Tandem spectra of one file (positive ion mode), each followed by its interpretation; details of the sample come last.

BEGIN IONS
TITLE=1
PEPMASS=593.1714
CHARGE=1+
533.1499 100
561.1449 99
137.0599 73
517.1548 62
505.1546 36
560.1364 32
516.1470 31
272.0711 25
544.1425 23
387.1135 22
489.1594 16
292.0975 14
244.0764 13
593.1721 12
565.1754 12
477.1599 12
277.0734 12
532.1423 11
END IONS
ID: Ion formula probably C37H25N2O6+. (p = 0.56). Eluted at 286 s.
Annotated peaks: 137.0599 = C8H9O2+; 244.0764 = C17H10NO+; 272.0711 = C18H10NO2+; 277.0734 = C17H11NO3+•; 292.0975 = C18H14NO3+; 387.1135 = C26H15N2O2+; 477.1599 = C33H21N2O2+; 489.1594 = C34H21N2O2+; 505.1546 = C34H21N2O3+ (loss of C3H4O3); 517.1548 = C35H21N2O3+ (loss of C2H4O3); 532.1423 = C35H20N2O4+•; 533.1499 = C35H21N2O4+ (loss of C2H4O2); 544.1425 = C36H20N2O4+•; 560.1364 = C36H20N2O5+•; 561.1449 = C36H21N2O5+ (loss of CH4O); 565.1754 = C36H25N2O5+ (loss of CO); 593.1721 = precursor

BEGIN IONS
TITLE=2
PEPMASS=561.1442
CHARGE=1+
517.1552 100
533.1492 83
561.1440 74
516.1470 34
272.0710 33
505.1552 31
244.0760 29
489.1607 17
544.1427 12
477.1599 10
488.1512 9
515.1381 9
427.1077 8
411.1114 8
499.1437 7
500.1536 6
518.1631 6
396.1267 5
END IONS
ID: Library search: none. Candidate ion formulas, none certain: C28H25N4O7S+ 0.13. Neutral losses: CO to 533.1492, CO2 to 517.1552. Eluted at 287 s.

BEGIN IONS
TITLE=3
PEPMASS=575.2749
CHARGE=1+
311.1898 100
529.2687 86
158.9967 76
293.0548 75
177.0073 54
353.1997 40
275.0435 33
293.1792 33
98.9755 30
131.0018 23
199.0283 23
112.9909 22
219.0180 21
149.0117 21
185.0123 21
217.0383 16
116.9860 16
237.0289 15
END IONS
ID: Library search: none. Candidate ion formulas, none certain: C24H49O11P2+ 0.19. Neutral losses: CH2O2 to 529.2687. Eluted at 289 s.

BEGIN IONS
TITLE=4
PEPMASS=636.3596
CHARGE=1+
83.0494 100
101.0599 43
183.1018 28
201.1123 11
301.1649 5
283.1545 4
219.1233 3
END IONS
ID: Likely formula C30H50O13 ([M+NH4]+, ion C30H54NO13+). (p = 0.83). Eluted at 292 s.
Annotated peaks: 83.0494 = C5H7O+; 101.0599 = C5H9O2+; 183.1018 = C10H15O3+; 201.1123 = C10H17O4+; 301.1649 = C15H25O6+

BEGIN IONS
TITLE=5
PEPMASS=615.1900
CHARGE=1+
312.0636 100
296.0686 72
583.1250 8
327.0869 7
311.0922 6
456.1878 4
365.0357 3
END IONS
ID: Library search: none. Formula: undetermined. Eluted at 293 s.

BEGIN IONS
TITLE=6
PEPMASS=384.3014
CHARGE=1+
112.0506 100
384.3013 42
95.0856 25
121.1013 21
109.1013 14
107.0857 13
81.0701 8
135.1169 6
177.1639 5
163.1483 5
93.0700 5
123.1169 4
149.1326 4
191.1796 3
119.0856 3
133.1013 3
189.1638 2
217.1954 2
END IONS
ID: Likely formula C24H37N3O ([M+H]+, ion C24H38N3O+). (p = 0.71). Eluted at 293 s.
Annotated peaks: 81.0701 = C6H9+; 93.0700 = C7H9+; 95.0856 = C7H11+; 107.0857 = C8H11+; 109.1013 = C8H13+; 112.0506 = C4H6N3O+; 121.1013 = C9H13+; 123.1169 = C9H15+; 135.1169 = C10H15+; 149.1326 = C11H17+; 163.1483 = C12H19+; 177.1639 = C13H21+; 384.3013 = precursor

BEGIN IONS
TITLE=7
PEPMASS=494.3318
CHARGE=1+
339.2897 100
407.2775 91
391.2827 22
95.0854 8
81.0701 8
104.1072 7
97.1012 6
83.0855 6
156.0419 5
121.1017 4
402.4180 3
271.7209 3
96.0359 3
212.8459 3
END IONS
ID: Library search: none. Formula: undetermined. Fragments with one fitting formula: 104.1072 C5H14NO+, 97.1012 C7H13+, 95.0854 C7H11+, 83.0855 C6H11+, 81.0701 C6H9+. Eluted at 298 s.

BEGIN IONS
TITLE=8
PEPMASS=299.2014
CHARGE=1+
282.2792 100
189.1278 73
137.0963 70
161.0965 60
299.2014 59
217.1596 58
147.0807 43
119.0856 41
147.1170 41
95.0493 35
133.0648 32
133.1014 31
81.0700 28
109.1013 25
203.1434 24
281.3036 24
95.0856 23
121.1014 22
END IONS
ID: The ion is C20H27O2+. (p = 1.00). Eluted at 299 s.
Annotated peaks: 81.0700 = C6H9+; 95.0493 = C6H7O+; 95.0856 = C7H11+; 109.1013 = C8H13+; 119.0856 = C9H11+; 121.1014 = C9H13+; 133.0648 = C9H9O+; 133.1014 = C10H13+; 137.0963 = C9H13O+; 147.0807 = C10H11O+; 147.1170 = C11H15+; 161.0965 = C11H13O+; 189.1278 = C13H17O+; 203.1434 = C14H19O+ (loss of C6H8O); 217.1596 = C15H21O+ (loss of C5H6O); 299.2014 = precursor

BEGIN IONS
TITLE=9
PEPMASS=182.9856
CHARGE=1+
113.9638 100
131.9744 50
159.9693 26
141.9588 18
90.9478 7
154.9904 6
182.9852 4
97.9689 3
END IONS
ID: Reads as inorganic or metal-containing ion. (p = 0.80). Eluted at 300 s.

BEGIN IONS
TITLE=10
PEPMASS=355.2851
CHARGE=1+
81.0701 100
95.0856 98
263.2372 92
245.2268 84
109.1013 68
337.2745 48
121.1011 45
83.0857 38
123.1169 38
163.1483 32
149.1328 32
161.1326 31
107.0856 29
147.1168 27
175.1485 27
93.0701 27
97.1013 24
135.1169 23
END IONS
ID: Likely formula C21H38O4 ([M+H]+, ion C21H39O4+). (p = 0.95). Eluted at 303 s.
Annotated peaks: 81.0701 = C6H9+; 83.0857 = C6H11+; 93.0701 = C7H9+; 95.0856 = C7H11+; 97.1013 = C7H13+; 107.0856 = C8H11+; 109.1013 = C8H13+; 121.1011 = C9H13+; 123.1169 = C9H15+; 135.1169 = C10H15+; 147.1168 = C11H15+; 149.1328 = C11H17+; 161.1326 = C12H17+; 163.1483 = C12H19+; 175.1485 = C13H19+; 245.2268 = C18H29+; 263.2372 = C18H31O+ (loss of C3H8O3); 337.2745 = C21H37O3+ (loss of H2O)

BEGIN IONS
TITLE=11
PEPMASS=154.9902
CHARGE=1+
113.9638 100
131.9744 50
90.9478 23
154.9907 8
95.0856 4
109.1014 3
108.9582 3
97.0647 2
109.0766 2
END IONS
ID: Probably not a sample metabolite as such: iron adduct ion, FeC4H7N2O+. (p = 0.92). Eluted at 306 s.

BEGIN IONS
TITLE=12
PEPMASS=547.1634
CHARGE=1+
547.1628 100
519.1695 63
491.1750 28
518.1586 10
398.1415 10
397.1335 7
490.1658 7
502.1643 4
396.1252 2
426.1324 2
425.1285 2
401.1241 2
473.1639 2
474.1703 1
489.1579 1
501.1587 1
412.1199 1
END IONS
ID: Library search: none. Candidate ion formulas, none certain: C27H31O10S+ 0.28. Neutral losses: CO to 519.1695. Eluted at 308 s.

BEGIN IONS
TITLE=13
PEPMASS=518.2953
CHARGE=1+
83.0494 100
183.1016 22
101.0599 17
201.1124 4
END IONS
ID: Ion formula probably C25H44NO10+. (p = 0.66). Eluted at 309 s.
Annotated peaks: 83.0494 = C5H7O+; 101.0599 = C5H9O2+; 183.1016 = C10H15O3+

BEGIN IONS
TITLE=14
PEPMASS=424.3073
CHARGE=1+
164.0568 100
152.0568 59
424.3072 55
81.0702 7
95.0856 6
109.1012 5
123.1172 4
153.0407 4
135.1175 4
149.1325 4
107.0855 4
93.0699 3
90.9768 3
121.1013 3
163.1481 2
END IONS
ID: Ion formula probably C25H38N5O+. (p = 0.54). Eluted at 310 s.
Chance of each structure for C25H37N5O [M+H]+: C=C1CCCC2C1(C)CCC(C)C2(C)CCC1(C)CCn2cnc3ncnc(c32)N1O: 0.17; C=C1CCC2C(C)(C)CCCC2(C)C1CCC(C)=CCn1c(=O)[nH]c2ncnc(N)c21 (in silico): 0.06; none of these: 0.77
Annotated peaks: 81.0702 = C6H9+; 95.0856 = C7H11+; 109.1012 = C8H13+; 123.1172 = C9H15+; 135.1175 = C10H15+; 152.0568 = C5H6N5O+; 164.0568 = C6H6N5O+; 424.3072 = precursor

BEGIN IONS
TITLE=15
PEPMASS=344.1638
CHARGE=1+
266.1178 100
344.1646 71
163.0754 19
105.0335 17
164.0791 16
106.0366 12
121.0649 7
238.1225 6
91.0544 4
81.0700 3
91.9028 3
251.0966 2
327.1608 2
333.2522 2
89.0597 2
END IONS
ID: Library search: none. Candidate ion formulas, none certain: C15H26N3O4S+ 0.51; C23H22NO2+ 0.26. The first would be C15H25N3O4S as [M+H]+. Assuming C15H26N3O4S+: peaks explained: 266.1178 C9H20N3O4S+, 238.1225 C8H20N3O3S+, 163.0754 C10H11O2+, 121.0649 C8H9O+, 105.0335 C7H5O+. Neutral losses: C6H6 to 266.1178. Eluted at 314 s.

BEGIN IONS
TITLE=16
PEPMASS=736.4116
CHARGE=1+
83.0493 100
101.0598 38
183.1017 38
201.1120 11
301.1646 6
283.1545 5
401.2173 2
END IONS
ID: Ion formula probably C35H62NO15+. (p = 0.66). Eluted at 316 s.
Annotated peaks: 83.0493 = C5H7O+; 101.0598 = C5H9O2+; 183.1017 = C10H15O3+; 201.1120 = C10H17O4+; 283.1545 = C15H23O5+; 301.1646 = C15H25O6+

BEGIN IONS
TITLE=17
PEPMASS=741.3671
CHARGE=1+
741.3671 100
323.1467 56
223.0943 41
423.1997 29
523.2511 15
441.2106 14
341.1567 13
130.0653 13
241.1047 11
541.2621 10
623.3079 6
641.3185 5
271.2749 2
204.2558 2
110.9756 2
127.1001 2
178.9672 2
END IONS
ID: Likely formula C35H58O15 ([M+Na]+, ion C35H58NaO15+). (p = 0.83). Eluted at 316 s.
Annotated peaks: 223.0943 = C10H16NaO4+; 241.1047 = C10H18NaO5+; 323.1467 = C15H24NaO6+; 341.1567 = C15H26NaO7+; 523.2511 = C25H40NaO10+; 623.3079 = C32H47O12+; 641.3185 = C32H49O13+; 741.3671 = precursor

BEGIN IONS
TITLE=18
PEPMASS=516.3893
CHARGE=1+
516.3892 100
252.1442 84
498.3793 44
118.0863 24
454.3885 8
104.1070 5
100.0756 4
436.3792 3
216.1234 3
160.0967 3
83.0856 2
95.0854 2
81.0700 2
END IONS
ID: [M+H]+ of C28H53NO7; a weak lead is LDGCC 18:1, CCCCCCCCC=CCCCCCCCC(=O)OCC(O)COC(OCC[N+](C)(C)C)C(=O)[O-] or something close to it. (p = 0.70). Eluted at 322 s.
Chance of each structure for C28H53NO7 [M+H]+: LDGCC 18:1, CCCCCCCCC=CCCCCCCCC(=O)OCC(O)COC(OCC[N+](C)(C)C)C(=O)[O-]: 0.19; none of these: 0.81
Annotated peaks: 100.0756 = C5H10NO+; 104.1070 = C5H14NO+; 118.0863 = C5H12NO2+; 216.1234 = C10H18NO4+; 252.1442 = C10H22NO6+; 436.3792 = C27H50NO3+ (loss of CH4O4); 454.3885 = C27H52NO4+ (loss of CH2O3); 498.3793 = C28H52NO6+ (loss of H2O); 516.3892 = precursor

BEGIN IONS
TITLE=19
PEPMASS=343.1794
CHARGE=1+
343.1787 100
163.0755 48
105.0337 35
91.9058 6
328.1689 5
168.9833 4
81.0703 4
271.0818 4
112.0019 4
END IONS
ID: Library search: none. Candidate ion formulas, none certain: C15H27N4O3S+ 0.16. Fragments with one fitting formula: 81.0703 C6H9+. Eluted at 323 s.

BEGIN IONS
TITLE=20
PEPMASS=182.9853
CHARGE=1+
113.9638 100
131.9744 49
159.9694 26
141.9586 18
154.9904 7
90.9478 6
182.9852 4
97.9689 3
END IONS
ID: Reads as inorganic or metal-containing ion. (p = 0.80). Eluted at 324 s.

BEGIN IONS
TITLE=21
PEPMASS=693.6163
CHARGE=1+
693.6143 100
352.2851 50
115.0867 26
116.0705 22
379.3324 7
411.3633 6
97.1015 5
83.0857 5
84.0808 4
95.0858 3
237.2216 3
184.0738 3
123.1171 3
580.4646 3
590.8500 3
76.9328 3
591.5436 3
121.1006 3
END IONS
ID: Likely formula C42H80N2O5 ([M+H]+, ion C42H81N2O5+). Likely class: Carboxylic acids and derivatives. A better scan would help confirm this. (p = 0.76). Eluted at 325 s.
Chance of each structure for C42H80N2O5 [M+H]+: CCCCCCCCC=CCCCCCCCC(=O)OC(CCCCCCCCCC)CCCCCCCC(=O)NC(CCCN)C(=O)O: 0.04; CCCCCCCCCCCCCCCC(CC(=O)NC(CCCN)C(=O)O)OC(=O)CCCCCCCCCC1CC1CCCCCC: 0.04; CCCCCCCCCC=CCCCCCCCC(=O)OC(CCCCCCCCC)CCCCCCCC(=O)NC(CCCN)C(=O)O: 0.03; none of these: 0.89
Annotated peaks: 83.0857 = C6H11+; 84.0808 = C5H10N+; 95.0858 = C7H11+; 97.1015 = C7H13+; 115.0867 = C5H11N2O+; 116.0705 = C5H10NO2+; 121.1006 = C9H13+; 123.1171 = C9H15+; 237.2216 = C16H29O+; 352.2851 = C21H38NO3+; 379.3324 = C23H43N2O2+; 591.5436 = C37H71N2O3+; 693.6143 = precursor

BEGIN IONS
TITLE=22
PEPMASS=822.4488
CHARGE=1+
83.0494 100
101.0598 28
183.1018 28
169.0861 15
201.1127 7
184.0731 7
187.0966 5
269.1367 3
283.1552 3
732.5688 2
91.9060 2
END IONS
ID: Ion formula probably C39H68NO17+. (p = 0.51). Eluted at 329 s.
Annotated peaks: 83.0494 = C5H7O+; 101.0598 = C5H9O2+; 169.0861 = C9H13O3+; 183.1018 = C10H15O3+; 187.0966 = C9H15O4+; 201.1127 = C10H17O4+

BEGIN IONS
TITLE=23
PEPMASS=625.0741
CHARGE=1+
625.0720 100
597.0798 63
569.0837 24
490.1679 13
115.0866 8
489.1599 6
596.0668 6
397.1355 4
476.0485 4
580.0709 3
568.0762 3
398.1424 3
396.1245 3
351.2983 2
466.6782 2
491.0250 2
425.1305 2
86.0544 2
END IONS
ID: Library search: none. Formula: undetermined. Neutral losses: CO to 597.0798. Fragments with one fitting formula: 115.0866 C5H11N2O+. Eluted at 332 s.

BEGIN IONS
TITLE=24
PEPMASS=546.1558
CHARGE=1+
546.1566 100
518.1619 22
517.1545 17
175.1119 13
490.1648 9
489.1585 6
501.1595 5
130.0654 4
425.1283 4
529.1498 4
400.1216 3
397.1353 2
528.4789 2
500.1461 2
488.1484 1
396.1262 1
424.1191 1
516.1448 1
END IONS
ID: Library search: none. Formula: undetermined. Neutral losses: CO to 518.1619. Fragments with one fitting formula: 130.0654 C9H8N+. Possible markers: 130.0654 (indole methylene). Eluted at 339 s.

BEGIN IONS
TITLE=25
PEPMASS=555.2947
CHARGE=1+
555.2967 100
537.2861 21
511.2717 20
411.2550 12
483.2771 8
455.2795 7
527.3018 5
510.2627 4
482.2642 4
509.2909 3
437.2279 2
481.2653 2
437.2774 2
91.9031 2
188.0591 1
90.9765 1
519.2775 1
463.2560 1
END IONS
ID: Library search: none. Candidate ion formulas, none certain: C31H38F3N4O2+ 0.12; C27H44ClN4O6+ 0.09. Neutral losses: H2O to 537.2861, CO to 527.3018, CH2O2 to 509.2909. Eluted at 340 s.

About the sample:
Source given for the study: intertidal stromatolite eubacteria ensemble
MS platform: Q Exactive
Preparation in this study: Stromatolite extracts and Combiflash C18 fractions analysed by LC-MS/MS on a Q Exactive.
Sample metadata: material: stromatolite; flag: 10; setting: intertidal pool
Title: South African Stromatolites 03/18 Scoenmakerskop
